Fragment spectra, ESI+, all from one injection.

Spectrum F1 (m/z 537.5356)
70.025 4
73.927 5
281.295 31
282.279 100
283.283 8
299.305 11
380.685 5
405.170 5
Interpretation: Tentatively N-[2-(hexadecanoylamino)ethyl]hexadecanamide, CCCCCCCCCCCCCCCC(=O)NCCNC(=O)CCCCCCCCCCCCCCC or a related isomer (C34H68N2O2, [M+H]+). Likely class: Fatty Acyls. Elutes at 676 s.
Peak assignments: 299.305: C18H39N2O+; 282.279: C18H36NO+; 281.295: C18H37N2+
Candidates for C34H68N2O2 [M+H]+, with the chance of each: N-[2-(hexadecanoylamino)ethyl]hexadecanamide, CCCCCCCCCCCCCCCC(=O)NCCNC(=O)CCCCCCCCCCCCCCC, p=0.67; other, p=0.33

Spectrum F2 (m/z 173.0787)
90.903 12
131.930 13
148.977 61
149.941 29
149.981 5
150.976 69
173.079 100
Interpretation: Reads as inorganic or metal-containing ion. This scan alone may not settle the call. Elutes at 703 s.

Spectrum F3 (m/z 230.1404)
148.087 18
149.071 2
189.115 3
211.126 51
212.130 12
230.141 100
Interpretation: Composition C12H16N5+; not identified further. This scan alone may not settle the call. Elutes at 705 s.

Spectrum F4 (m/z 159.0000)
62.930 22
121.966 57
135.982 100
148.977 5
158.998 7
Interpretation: Reads as inorganic or metal-containing ion. Elutes at 705 s.

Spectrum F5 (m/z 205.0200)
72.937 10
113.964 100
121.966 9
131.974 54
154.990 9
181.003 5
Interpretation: Probably not a sample metabolite as such: iron adduct ion, FeC4H13N4S+. Elutes at 705 s.

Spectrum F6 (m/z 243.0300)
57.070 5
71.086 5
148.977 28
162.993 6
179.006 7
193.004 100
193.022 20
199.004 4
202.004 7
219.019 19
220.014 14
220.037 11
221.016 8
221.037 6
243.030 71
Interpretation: Probably not a sample metabolite as such: iron adduct ion, FeC7H13N3O3+. Elutes at 708 s.

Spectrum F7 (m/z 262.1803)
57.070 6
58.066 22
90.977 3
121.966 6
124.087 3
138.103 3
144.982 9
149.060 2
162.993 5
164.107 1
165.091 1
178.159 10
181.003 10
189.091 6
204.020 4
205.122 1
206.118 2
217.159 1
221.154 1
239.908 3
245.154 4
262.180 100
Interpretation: Composition C16H24NO2+; not identified further. This scan alone may not settle the call. Elutes at 708 s.
Peak assignments: 262.180: precursor; 245.154: C16H21O2+; 221.154: C14H21O2+; 217.159: C15H21O+; 206.118: C12H16NO2+; 205.122: C13H17O2+; 189.091: C12H13O2+; 178.159: C12H20N+; 165.091: C10H13O2+; 164.107: C10H14NO+; 149.060: C9H9O2+; 58.066: C3H8N+; 57.070: C4H9+

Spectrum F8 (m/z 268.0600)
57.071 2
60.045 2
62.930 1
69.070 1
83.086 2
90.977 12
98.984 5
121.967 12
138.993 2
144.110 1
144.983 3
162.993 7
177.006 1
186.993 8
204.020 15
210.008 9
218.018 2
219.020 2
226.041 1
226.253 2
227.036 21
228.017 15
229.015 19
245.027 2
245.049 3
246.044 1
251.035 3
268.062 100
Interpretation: Probably not a sample metabolite as such: iron adduct ion, FeC9H16N4O2+. Elutes at 708 s.

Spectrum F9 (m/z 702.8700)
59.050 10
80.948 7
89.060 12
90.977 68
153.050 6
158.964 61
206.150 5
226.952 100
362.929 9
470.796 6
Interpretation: By mass alone: 89.060 C4H9O2+, 59.050 C3H7O+. Elutes at 708 s.

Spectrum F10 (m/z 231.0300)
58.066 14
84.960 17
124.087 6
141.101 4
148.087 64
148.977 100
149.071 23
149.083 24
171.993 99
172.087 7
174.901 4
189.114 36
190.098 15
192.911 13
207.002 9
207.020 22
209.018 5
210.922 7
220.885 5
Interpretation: Probably not a sample metabolite as such: iron adduct ion, FeC6H13N3O3+. Elutes at 709 s.

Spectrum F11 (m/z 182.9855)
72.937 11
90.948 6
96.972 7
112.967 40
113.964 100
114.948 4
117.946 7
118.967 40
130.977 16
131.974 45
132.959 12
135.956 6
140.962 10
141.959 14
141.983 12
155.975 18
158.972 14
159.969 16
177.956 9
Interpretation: Reads as inorganic or metal-containing ion. Elutes at 709 s.

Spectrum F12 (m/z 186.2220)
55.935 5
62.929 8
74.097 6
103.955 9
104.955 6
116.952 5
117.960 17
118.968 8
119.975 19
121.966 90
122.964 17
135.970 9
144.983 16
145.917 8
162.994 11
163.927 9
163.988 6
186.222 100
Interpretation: Best ion formula, uncertain: C12H28N+. Much of the strong signal is not assigned to this ion. Elutes at 710 s.

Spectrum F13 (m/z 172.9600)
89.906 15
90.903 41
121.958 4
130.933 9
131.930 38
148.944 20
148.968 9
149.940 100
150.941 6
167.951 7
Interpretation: Reads as inorganic or metal-containing ion. Elutes at 710 s.

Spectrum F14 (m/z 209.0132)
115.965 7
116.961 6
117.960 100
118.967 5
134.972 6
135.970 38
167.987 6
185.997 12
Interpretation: Reads as inorganic or metal-containing ion. Elutes at 710 s.

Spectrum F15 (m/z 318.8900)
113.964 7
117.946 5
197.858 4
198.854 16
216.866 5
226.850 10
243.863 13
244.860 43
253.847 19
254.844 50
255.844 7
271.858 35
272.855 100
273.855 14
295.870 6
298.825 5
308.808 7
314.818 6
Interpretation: Reads as inorganic or metal-containing ion. Elutes at 712 s.

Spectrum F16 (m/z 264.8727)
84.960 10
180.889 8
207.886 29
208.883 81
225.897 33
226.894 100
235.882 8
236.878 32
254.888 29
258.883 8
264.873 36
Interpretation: Reads as inorganic or metal-containing ion. Elutes at 712 s.

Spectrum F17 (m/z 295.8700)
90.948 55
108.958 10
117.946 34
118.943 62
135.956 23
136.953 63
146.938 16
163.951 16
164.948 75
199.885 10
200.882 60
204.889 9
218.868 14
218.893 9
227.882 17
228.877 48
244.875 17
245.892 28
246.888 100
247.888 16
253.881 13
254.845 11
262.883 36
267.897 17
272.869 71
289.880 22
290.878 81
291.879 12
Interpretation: Reads as inorganic or metal-containing ion. Elutes at 712 s.

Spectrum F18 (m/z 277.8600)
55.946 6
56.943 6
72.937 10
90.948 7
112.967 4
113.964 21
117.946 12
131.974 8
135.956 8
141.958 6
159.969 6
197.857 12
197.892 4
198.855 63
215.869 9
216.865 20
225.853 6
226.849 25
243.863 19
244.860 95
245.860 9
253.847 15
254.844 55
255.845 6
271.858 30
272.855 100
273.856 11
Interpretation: Reads as inorganic or metal-containing ion. Elutes at 712 s.

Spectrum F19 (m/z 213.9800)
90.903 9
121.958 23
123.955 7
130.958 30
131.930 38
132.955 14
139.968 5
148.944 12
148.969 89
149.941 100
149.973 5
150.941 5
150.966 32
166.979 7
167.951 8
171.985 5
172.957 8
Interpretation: Reads as inorganic or metal-containing ion. Elutes at 713 s.

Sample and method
Mass spectrometer: Q Exactive
Method: C18 RP-UHPLC Q Exactive positive
Run type: blank
Dataset: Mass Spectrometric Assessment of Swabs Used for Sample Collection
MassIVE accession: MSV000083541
